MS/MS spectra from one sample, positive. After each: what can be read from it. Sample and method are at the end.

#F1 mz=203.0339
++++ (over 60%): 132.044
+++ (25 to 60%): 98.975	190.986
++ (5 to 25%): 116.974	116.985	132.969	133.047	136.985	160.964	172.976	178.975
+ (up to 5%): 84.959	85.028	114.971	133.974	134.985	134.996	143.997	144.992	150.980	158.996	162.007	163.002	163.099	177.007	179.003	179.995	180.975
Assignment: Likely calcium adduct ion: CaC6H10N3ONa+. CE 20.

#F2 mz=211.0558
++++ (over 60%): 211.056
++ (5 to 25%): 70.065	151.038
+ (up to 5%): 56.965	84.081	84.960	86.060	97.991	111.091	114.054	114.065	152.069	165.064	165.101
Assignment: Not annotated. CE 30.

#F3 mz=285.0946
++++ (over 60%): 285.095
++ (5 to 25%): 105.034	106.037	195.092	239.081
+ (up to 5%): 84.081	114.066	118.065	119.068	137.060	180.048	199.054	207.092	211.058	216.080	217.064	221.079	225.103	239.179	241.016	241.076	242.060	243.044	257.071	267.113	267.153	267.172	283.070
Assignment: Neutral losses: CH2O2 + H2O to 221.079. Fragments with one fitting formula: 118.065 C8H8N+, 114.066 C4H8N3O+, 84.081 C5H10N+. CE 30.

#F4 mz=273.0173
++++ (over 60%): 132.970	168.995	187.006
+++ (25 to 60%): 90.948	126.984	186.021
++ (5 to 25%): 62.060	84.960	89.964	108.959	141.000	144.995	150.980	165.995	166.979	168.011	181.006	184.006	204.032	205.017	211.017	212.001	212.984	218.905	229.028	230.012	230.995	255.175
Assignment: Likely iron adduct ion: FeC8H13N2O5+. CE 30.

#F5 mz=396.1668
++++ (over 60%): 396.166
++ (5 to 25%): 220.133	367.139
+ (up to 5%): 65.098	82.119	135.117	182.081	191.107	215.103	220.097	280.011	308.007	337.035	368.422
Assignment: Candidate ion formulas, none certain: C19H26NO8+, score 0.10. Fragments with one fitting formula: 135.117 C10H15+. CE 10.

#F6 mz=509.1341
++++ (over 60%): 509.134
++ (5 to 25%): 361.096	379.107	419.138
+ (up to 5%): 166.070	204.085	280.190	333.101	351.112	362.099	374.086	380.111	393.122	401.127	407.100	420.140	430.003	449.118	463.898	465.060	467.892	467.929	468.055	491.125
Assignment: Candidate ion formulas, none certain: C21H25N4O9S+, score 0.13. Neutral losses: C6H8O6 to 333.101. CE 10.

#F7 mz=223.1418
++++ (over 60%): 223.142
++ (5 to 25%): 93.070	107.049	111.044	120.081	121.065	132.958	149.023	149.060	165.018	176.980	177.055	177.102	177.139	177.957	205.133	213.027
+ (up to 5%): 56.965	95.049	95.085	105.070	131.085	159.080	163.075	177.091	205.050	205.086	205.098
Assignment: Fragments with one fitting formula: 95.085 C7H11+. CE 30.

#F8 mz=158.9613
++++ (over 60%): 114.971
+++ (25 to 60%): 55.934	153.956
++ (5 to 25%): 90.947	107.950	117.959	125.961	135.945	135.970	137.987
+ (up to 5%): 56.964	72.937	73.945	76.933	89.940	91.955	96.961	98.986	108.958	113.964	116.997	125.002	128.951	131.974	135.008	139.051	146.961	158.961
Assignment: Reads as inorganic or metal-containing ion. CE 20.

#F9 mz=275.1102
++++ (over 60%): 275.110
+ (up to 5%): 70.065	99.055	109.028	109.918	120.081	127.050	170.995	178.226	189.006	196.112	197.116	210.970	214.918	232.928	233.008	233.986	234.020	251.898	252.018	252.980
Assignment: Fragments with one fitting formula: 127.050 C5H7N2O2+, 120.081 C8H10N+, 109.028 C6H5O2+, 99.055 C4H7N2O+, 70.065 C4H8N+. CE 15.

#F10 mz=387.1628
++++ (over 60%): 387.163 [precursor]
+ (up to 5%): 211.130 [C10H20NaO3+ (C6H8O6 lost)]	272.124
Assignment: Ion formula probably C16H28NaO9+. CE 10.

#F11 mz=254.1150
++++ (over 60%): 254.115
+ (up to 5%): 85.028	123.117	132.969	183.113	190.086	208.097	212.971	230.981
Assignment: Fragments with one fitting formula: 123.117 C9H15+, 85.028 C4H5O2+. CE 20.

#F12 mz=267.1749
++++ (over 60%): 225.128 [C16H17O+ (C3H6 lost)]	267.175 [precursor]
++ (5 to 25%): 73.029	85.065 [C5H9O+ (C14H14 lost)]	89.060	103.039	105.034 [C7H5O+ (C12H18 lost)]	121.029	211.112 [C15H15O+ (C4H8 lost)]	244.011
+ (up to 5%): 103.076	133.086	145.065 [C10H9O+ (C9H14 lost)]	178.227	197.133 [C15H17+ (C4H6O lost)]	207.117 [C16H15+ (C3H8O lost)]	208.005	208.977	209.983	222.103	224.120	239.143 [C17H19O+ (C2H4 lost)]	244.886	249.164 [C19H21+ (H2O lost)]	249.186	252.005	252.151	262.022
Assignment: Ion formula probably C19H23O+. CE 20.

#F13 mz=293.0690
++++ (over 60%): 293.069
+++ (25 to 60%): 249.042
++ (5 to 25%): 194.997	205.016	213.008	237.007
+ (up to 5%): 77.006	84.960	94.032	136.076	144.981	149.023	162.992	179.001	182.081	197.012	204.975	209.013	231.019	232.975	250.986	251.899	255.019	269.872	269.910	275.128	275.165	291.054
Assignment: Neutral losses: C4H8 to 237.007. Fragments with one fitting formula: 136.076 C8H10NO+. CE 20.

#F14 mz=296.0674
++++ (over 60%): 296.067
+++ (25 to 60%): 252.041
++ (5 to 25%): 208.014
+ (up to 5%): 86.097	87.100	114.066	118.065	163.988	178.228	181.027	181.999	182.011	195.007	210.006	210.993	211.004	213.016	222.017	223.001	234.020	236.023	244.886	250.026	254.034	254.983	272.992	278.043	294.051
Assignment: Candidate ion formulas, none certain: C15H10N3O4+, score 0.22. Fragments with one fitting formula: 86.097 C5H12N+. CE 20.

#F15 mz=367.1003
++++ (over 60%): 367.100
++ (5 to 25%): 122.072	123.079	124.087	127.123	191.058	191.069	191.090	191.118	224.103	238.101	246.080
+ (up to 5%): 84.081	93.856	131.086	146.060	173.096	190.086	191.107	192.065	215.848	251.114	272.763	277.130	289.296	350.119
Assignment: Neutral losses: C6H8O6 to 191.069. Fragments with one fitting formula: 173.096 C12H13O+, 131.086 C10H11+, 127.123 C7H15N2+, 124.087 C6H10N3+, 122.072 C6H8N3+, 84.081 C5H10N+. CE 20.

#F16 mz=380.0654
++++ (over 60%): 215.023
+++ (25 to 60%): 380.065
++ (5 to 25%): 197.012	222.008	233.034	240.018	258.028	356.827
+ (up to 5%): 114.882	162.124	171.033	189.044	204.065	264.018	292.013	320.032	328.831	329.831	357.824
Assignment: Candidate ion formulas, none certain: C13H18NO10S+, score 0.20. CE 20.

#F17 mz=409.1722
++++ (over 60%): 244.093 [C9H14N3O5+ (C9H11NO2 lost)]
+++ (25 to 60%): 133.061 [C4H9N2O3+]
++ (5 to 25%): 105.033 [C7H5O+]	129.066 [C5H9N2O2+]	171.076 [C7H11N2O3+]	178.225	198.087 [C8H12N3O3+]	216.098 [C8H14N3O4+ (C10H11NO3 lost)]	226.082 [C9H12N3O4+ (C9H13NO3 lost)]	233.079 [C11H11N3O3+•]	236.023	254.034	277.118 [C14H17N2O4+ (C4H8N2O3 lost)]	321.063	328.130 [C17H18N3O4+ (CH7NO3 lost)]	356.125 [C18H18N3O5+ (2 H2O + NH3 lost)]	392.144	409.168 [precursor]
+ (up to 5%): 70.029 [C3H4NO+]	166.086	180.066	233.128	233.165	276.135	294.005	346.139	365.108	374.136
Assignment: C18H25N4O7+; most likely C18H24N4O7 as [M+H]+. No structure assigned. CE 20.
Possible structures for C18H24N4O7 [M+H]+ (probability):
Asp-Gln-Phe, NC(=O)CCC(NC(=O)C(N)CC(=O)O)C(=O)NC(Cc1ccccc1)C(=O)O (0.19)
Gln-Asp-Phe, NC(=O)CCC(N)C(=O)NC(CC(=O)O)C(=O)NC(Cc1ccccc1)C(=O)O (0.11)
Phe-Glu-Asn, NC(=O)CC(NC(=O)C(CCC(=O)O)NC(=O)C(N)Cc1ccccc1)C(=O)O (0.04)
other (0.66)

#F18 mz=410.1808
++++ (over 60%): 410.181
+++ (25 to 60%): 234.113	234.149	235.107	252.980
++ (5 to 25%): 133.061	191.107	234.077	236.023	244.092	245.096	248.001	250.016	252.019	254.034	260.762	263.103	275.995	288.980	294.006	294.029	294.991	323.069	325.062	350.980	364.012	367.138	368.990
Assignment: Ion formula probably C20H28NO8+. A better scan would help confirm this. CE 20.

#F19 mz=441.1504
++++ (over 60%): 288.072 [C11H14NO8+ (C8H11NO2 lost)]
+++ (25 to 60%): 423.140 [C19H23N2O9+ (H2O lost)]
++ (5 to 25%): 129.066 [C5H9N2O2+]	130.050 [C5H8NO3+]	136.076 [C8H10NO+]	219.113 [C12H15N2O2+]	247.108 [C13H15N2O3+ (C6H10O7 lost)]	265.017	265.119 [C13H17N2O4+ (C6H8O6 lost)]	283.049	287.088 [C11H15N2O7+ (C8H10O3 lost)]	305.100	307.028	307.050	423.039
+ (up to 5%): 63.045	77.049	86.064	171.985	178.215	230.833	265.105	289.957	320.326	330.663	332.232	378.176	391.237
Assignment: Ion formula probably C19H25N2O10+. CE 20.

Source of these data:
Organism listed for the study: Homo sapiens
Study: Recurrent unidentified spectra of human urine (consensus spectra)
